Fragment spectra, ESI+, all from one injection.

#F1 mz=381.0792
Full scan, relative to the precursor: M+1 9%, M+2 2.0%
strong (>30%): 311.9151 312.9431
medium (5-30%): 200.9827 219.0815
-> Likely inorganic or metal-containing ion. This scan alone may not settle the call. (p = 0.78). Retention time: 448 s. Energy setting: 35.

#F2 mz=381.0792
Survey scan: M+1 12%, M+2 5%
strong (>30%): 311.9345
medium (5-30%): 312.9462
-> Likely inorganic or metal-containing ion. (p = 0.65). Retention time: 468 s. Energy setting: 35.

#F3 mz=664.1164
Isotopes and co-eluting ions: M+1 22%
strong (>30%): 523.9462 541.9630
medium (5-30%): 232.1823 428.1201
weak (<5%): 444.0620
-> Likely inorganic or metal-containing ion. (p = 0.80). Retention time: 619 s. Energy setting: 35.

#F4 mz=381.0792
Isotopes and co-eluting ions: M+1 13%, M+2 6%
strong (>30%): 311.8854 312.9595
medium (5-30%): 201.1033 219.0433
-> Likely inorganic or metal-containing ion. (p = 0.80). Retention time: 454 s. Energy setting: 35.

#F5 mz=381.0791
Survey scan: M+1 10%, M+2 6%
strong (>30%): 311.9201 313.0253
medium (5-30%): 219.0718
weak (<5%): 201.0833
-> Likely inorganic or metal-containing ion. This scan alone may not settle the call. (p = 0.78). Retention time: 450 s. Energy setting: 35.

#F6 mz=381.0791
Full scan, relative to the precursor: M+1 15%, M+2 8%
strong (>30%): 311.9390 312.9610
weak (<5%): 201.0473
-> Likely inorganic or metal-containing ion. This scan alone may not settle the call. (p = 0.78). Retention time: 469 s. Energy setting: 35.

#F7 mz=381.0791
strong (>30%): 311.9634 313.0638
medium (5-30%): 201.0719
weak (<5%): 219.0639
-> Likely inorganic or metal-containing ion. This scan alone may not settle the call. (p = 0.78). Retention time: 447 s. Energy setting: 35.

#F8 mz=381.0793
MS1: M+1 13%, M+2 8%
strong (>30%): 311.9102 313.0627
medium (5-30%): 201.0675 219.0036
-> Likely inorganic or metal-containing ion. This scan alone may not settle the call. (p = 0.78). Retention time: 452 s. Energy setting: 35.

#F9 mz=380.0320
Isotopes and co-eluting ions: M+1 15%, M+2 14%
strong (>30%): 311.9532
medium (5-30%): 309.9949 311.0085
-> Likely inorganic or metal-containing ion. This scan alone may not settle the call. (p = 0.78). Retention time: 613 s. Energy setting: 35.

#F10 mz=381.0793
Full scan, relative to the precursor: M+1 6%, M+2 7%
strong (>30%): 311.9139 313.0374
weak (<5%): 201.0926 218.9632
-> Likely inorganic or metal-containing ion. (p = 0.65). Retention time: 457 s. Energy setting: 35.

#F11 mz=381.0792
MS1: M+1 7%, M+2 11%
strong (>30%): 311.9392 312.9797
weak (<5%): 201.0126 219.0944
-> Likely inorganic or metal-containing ion. (p = 0.65). Retention time: 461 s. Energy setting: 35.

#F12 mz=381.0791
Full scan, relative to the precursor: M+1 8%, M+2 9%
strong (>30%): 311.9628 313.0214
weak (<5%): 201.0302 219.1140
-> Likely inorganic or metal-containing ion. This scan alone may not settle the call. (p = 0.78). Retention time: 459 s. Energy setting: 35.

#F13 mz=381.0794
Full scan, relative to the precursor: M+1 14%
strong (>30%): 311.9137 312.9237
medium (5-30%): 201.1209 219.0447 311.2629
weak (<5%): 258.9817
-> Likely inorganic or metal-containing ion. This scan alone may not settle the call. (p = 0.78). Retention time: 442 s. Energy setting: 35.

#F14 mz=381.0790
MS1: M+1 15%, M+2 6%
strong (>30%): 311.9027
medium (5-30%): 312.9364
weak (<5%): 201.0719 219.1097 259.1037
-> Likely inorganic or metal-containing ion. (p = 0.65). Retention time: 445 s. Energy setting: 35.

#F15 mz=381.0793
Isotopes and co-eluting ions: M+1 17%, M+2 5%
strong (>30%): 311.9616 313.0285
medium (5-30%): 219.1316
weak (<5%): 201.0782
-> Likely inorganic or metal-containing ion. This scan alone may not settle the call. (p = 0.78). Retention time: 466 s. Energy setting: 35.

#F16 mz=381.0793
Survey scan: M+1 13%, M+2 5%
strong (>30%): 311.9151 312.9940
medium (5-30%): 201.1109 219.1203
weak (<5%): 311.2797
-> Likely inorganic or metal-containing ion. This scan alone may not settle the call. (p = 0.78). Retention time: 456 s. Energy setting: 35.

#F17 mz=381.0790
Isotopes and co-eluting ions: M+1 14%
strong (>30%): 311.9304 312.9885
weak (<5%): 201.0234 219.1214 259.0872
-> Likely inorganic or metal-containing ion. (p = 0.80). Retention time: 443 s. Energy setting: 35.

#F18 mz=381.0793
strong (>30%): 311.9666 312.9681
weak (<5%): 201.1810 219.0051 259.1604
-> Likely inorganic or metal-containing ion. (p = 0.65). Retention time: 439 s. Energy setting: 35.

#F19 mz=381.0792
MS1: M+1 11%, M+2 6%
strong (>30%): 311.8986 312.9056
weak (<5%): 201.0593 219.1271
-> Likely inorganic or metal-containing ion. (p = 0.65). Retention time: 464 s. Energy setting: 35.

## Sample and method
Species named by the depositors: Spinacia oleracea
Acquired on: LTQ-FT (Thermo Fisher Scientific)
Run details: tissue: leaf; cultivar: Nihon; organism: Spinacia oleracea; treatment: no film
